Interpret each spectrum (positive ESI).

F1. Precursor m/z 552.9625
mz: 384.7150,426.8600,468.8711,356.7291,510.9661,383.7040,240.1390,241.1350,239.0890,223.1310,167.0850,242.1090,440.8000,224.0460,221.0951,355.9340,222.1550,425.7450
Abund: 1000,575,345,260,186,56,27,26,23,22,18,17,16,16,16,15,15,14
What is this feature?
Reads as inorganic or metal-containing ion. It comes off at 56.1 min.

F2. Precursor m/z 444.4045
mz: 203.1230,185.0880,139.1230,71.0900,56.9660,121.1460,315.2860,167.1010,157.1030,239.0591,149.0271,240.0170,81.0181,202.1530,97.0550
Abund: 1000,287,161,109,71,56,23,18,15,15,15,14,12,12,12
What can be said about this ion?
Composition C26H54NO4+; not identified further. A better scan would help confirm this. Some main peaks are unassigned, so the spectrum may be mixed. It comes off at 56.1 min.

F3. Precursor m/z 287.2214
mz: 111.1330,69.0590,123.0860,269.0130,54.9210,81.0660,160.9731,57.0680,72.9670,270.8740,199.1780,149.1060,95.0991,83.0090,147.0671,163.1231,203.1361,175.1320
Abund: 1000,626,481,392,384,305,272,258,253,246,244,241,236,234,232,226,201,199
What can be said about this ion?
No formula scored well. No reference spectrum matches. It comes off at 56.1 min.

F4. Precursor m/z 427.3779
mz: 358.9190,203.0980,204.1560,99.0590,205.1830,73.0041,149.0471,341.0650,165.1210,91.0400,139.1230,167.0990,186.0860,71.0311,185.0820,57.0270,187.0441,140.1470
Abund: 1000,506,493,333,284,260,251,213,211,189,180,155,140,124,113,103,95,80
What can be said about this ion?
Composition C26H51O4+; not identified further. A better scan would help confirm this. Some main peaks are unassigned, so the spectrum may be mixed. It comes off at 56.1 min.

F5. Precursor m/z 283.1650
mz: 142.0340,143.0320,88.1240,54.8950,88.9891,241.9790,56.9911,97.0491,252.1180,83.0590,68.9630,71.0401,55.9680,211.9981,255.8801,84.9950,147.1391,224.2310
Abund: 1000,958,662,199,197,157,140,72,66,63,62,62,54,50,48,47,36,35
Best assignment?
Ion formula probably C14H23N2O4+. A better scan would help confirm this. Some main peaks are unassigned, so the spectrum may be mixed. It comes off at 56.1 min.

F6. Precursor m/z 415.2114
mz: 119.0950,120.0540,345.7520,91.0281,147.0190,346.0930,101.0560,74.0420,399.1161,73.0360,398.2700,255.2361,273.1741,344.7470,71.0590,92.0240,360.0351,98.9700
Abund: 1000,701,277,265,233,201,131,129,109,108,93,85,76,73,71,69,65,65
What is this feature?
Ion formula probably C24H31O6+. A better scan would help confirm this. Some main peaks are unassigned, so the spectrum may be mixed. It comes off at 56.1 min.

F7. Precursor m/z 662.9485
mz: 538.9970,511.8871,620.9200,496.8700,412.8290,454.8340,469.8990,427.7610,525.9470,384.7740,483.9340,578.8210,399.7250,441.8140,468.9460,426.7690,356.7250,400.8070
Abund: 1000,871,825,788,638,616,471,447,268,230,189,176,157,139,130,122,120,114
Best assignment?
Reads as inorganic or metal-containing ion. It comes off at 56.1 min.

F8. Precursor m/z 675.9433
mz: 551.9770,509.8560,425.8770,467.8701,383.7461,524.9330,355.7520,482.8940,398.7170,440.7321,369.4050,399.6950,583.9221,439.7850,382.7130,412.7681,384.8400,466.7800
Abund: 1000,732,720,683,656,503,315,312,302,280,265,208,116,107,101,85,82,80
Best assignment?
Reads as inorganic or metal-containing ion. It comes off at 56.1 min.

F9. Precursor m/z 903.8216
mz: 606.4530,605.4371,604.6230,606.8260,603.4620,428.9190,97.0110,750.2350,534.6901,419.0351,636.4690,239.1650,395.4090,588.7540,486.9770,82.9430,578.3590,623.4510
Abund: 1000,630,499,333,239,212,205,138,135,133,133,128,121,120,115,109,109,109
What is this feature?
Composition C57H108NO6+; not identified further. What was isolated is the M+1 isotope of that ion. It comes off at 56.1 min.

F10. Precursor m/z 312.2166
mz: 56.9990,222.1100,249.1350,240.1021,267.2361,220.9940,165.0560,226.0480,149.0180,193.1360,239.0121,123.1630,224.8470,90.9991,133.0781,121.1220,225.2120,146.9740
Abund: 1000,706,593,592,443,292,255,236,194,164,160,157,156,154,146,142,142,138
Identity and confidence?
Ion formula probably C17H30NO4+. A better scan would help confirm this. Some main peaks are unassigned, so the spectrum may be mixed. It comes off at 56.1 min.

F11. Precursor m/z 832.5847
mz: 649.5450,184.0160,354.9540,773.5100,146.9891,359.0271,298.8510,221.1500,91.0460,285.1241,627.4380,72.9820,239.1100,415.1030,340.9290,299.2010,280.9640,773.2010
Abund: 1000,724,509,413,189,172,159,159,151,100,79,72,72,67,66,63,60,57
ann: -,C7H7NO3P+,-,C45H74O8P+,-,-,-,-,-,C14H22O4P+,C35H64O7P+,-,-,-,-,-,-,-
What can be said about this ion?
Likely the lipid PC 40:7 (C48H82NO8P, [M+H]+). A better scan would help confirm this. It comes off at 56.1 min.

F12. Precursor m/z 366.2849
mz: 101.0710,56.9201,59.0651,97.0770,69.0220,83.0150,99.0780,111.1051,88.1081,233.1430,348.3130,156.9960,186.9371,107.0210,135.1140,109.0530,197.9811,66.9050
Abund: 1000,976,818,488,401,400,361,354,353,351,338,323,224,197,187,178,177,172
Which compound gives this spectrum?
No formula scored well. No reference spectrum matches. It comes off at 56.1 min.

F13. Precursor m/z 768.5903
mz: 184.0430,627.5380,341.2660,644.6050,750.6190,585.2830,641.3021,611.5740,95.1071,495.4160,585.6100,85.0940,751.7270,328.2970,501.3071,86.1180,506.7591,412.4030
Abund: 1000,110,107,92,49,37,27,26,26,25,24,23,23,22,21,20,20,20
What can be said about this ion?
Ion formula probably C44H83NO7P+. It comes off at 56.1 min.

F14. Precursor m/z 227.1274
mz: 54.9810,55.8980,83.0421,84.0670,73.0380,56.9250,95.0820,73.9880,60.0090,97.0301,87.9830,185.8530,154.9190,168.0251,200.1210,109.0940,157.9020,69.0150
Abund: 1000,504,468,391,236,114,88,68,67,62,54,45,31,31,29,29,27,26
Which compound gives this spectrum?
Ion formula probably C12H19O4+. A better scan would help confirm this. Some main peaks are unassigned, so the spectrum may be mixed. It comes off at 56.1 min.

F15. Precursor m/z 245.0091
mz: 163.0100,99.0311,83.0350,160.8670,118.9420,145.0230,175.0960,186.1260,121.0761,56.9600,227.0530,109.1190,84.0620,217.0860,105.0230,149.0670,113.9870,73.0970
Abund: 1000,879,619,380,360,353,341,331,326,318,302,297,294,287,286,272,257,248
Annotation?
No formula scored well. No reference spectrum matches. It comes off at 56.1 min.

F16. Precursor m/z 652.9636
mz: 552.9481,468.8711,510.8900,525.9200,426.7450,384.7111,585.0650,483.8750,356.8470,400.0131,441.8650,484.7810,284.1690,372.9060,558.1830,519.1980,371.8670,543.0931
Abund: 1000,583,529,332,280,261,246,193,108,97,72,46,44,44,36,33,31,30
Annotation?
Reads as inorganic or metal-containing ion. It comes off at 56.1 min.

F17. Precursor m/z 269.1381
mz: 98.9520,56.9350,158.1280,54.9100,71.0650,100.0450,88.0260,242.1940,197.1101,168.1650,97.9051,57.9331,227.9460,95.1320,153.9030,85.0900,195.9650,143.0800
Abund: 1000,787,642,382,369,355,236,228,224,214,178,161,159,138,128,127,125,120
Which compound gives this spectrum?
No formula scored well. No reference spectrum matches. It comes off at 56.1 min.

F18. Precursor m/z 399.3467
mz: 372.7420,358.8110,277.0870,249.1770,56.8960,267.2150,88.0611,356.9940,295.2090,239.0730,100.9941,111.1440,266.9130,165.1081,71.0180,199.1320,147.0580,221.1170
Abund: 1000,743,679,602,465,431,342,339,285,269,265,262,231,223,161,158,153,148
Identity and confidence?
Ion formula probably C24H47O4+. Some main peaks are unassigned, so the spectrum may be mixed. It comes off at 56.1 min.

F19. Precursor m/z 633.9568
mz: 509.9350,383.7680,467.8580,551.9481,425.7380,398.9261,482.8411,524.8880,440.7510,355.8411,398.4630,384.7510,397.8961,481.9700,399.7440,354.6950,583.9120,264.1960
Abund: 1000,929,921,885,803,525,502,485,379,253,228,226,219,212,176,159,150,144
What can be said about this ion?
Reads as inorganic or metal-containing ion. It comes off at 56.1 min.

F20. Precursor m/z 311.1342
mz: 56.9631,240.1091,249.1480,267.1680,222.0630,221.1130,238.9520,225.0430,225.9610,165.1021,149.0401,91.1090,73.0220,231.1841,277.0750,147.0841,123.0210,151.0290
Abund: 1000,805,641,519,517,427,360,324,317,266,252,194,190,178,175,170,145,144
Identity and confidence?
Reads as siloxane background ion. A better scan would help confirm this. It comes off at 56.1 min.

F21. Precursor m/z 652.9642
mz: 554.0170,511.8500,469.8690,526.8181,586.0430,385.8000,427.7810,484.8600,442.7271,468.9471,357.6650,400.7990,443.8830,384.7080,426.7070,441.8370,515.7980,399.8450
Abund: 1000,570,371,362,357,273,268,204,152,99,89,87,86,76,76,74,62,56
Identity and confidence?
Reads as inorganic or metal-containing ion. It comes off at 56.1 min.

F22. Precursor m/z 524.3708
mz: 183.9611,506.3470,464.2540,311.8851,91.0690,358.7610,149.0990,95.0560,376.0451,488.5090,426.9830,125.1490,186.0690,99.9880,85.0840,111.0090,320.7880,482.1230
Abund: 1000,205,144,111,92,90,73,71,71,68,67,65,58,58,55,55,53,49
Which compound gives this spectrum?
Ion formula probably C26H55NO7P+. A better scan would help confirm this. It comes off at 56.1 min.

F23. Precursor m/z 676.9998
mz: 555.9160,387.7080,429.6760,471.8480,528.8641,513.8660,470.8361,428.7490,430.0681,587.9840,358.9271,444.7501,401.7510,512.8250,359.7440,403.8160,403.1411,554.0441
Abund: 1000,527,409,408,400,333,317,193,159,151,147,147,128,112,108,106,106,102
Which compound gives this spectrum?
Reads as inorganic or metal-containing ion. It comes off at 56.1 min.

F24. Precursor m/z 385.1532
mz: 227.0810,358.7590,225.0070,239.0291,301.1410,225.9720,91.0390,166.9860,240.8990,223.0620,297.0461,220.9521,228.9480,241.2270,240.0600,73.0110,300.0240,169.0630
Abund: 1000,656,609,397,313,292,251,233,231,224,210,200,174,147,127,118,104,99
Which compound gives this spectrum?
No formula scored well. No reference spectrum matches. It comes off at 56.1 min.

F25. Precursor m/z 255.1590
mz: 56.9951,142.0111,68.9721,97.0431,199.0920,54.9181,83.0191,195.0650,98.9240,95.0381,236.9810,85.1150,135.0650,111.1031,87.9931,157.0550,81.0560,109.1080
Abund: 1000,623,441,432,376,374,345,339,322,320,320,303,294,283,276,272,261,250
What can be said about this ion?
No formula scored well. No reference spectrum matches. It comes off at 56.1 min.

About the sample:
Source: Homo sapiens
Acquired on: Orbitrap Eclipse
Material: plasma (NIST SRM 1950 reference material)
Method: MS/MS in quadrupole linear ion trap
Study: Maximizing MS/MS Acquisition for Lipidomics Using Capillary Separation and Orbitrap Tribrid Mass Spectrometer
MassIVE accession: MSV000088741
